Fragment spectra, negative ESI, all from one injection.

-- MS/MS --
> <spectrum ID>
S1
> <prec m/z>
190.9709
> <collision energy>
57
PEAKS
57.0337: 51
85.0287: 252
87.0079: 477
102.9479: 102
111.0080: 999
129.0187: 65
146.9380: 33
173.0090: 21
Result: No annotation. The spectrum may be mixed. Observed at 196 s.

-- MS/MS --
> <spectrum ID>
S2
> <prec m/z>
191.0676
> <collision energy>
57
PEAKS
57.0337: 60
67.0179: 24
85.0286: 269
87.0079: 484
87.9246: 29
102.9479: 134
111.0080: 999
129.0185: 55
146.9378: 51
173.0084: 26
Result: Best ion formula, uncertain: C6H11N2O5-. Confidence 0.80. The spectrum may be mixed. Observed at 197 s.
Fragment ions: m/z 57.0337 C3H5O-; m/z 85.0286 C4H5O2-; m/z 87.0079 C3H3O3-; m/z 111.0080 C5H3O3- (loss of CH8N2O2); m/z 129.0185 C5H5O4- (loss of CH6N2O)

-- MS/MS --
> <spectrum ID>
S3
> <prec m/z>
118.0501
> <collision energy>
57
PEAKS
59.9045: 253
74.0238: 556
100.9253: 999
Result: Best ion formula, uncertain: C4H8NO3-. Observed at 198 s.

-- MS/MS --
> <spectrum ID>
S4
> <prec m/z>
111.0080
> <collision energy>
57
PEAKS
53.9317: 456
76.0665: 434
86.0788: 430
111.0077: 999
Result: Best ion formula, uncertain: C5H3O3-. Much of the strong signal is not assigned to this ion. Observed at 198 s.

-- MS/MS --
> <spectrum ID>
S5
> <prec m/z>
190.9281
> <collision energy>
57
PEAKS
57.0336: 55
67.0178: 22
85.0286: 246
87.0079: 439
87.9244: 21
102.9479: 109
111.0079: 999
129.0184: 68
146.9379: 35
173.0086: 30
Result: Reads as inorganic or metal-containing ion. A better scan would help confirm this. Confidence 0.78. The spectrum may be mixed. Observed at 198 s.

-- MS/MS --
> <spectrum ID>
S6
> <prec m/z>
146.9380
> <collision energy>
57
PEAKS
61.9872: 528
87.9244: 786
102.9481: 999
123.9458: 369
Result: Reads as inorganic or metal-containing ion. Confidence 0.80. Observed at 199 s.

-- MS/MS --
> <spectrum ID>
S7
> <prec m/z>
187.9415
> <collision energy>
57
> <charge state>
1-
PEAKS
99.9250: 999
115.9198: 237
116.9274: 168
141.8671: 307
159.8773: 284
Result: Reads as inorganic or metal-containing ion. Confidence 0.80. Observed at 199 s.

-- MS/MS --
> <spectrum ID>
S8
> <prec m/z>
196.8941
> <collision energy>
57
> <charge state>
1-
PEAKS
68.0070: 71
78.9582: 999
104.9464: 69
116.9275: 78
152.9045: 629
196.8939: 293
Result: Reads as inorganic or metal-containing ion. A better scan would help confirm this. Confidence 0.78. Observed at 199 s.

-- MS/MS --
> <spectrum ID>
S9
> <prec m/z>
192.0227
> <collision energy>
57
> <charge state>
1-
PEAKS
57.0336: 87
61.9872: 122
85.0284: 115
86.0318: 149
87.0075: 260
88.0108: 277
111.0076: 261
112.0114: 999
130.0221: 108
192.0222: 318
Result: Ion formula C6H7O7-; adduct and structure open. The selected precursor is its M+1 isotope peak. Observed at 200 s.

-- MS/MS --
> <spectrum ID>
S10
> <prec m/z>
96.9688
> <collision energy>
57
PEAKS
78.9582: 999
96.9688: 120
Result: Best ion formula, uncertain: CH2ClO3-. A better scan would help confirm this. Confidence 0.79. Observed at 200 s.
Fragment ions: m/z 78.9582 CClO2- (loss of H2O); m/z 96.9688 CH2ClO3- precursor

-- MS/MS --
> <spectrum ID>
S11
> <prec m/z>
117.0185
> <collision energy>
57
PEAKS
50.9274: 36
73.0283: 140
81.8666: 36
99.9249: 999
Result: Best ion formula, uncertain: C4H5O4-. The spectrum may be mixed. Observed at 200 s.

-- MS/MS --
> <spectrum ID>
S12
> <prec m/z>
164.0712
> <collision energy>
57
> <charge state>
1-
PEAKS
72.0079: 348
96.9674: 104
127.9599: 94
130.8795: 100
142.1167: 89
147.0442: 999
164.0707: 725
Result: Ion C9H10NO2-, likely [M-H]- of C9H11NO2; structure open. Confidence 0.78. Observed at 202 s.
Fragment ions: m/z 72.0079 C2H2NO2- (loss of C7H8); m/z 147.0442 C9H7O2- (loss of NH3); m/z 164.0707 C9H10NO2- precursor
Candidates for C9H11NO2 [M-H]-, with the chance of each: Phenylalanine, NC(Cc1ccccc1)C(=O)O 10%; something else 90%

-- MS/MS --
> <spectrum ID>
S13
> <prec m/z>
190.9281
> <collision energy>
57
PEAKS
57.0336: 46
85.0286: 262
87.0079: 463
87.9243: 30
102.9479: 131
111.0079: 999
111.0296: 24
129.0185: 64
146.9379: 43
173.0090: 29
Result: Reads as inorganic or metal-containing ion. A better scan would help confirm this. Confidence 0.78. The spectrum may be mixed. Observed at 202 s.

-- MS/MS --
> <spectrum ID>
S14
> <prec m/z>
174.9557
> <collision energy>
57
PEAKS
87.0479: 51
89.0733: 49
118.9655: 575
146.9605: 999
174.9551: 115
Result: Reads as inorganic or metal-containing ion. A better scan would help confirm this. Confidence 0.78. Observed at 203 s.

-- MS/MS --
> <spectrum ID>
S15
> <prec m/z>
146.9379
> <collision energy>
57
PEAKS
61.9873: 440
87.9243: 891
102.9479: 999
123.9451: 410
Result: Reads as inorganic or metal-containing ion. Confidence 0.80. Observed at 203 s.

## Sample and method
Instrument: Thermo Q Exactive HF hybrid Orbitrap
Study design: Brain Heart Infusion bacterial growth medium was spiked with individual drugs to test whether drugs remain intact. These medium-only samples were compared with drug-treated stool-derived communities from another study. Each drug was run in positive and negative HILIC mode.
Treatment: Chlorpromazinehydrochloride
Dose: 20 µM
Medium: Brain Heart Infusion
Material: bacterial growth medium
Run type: medium control
Data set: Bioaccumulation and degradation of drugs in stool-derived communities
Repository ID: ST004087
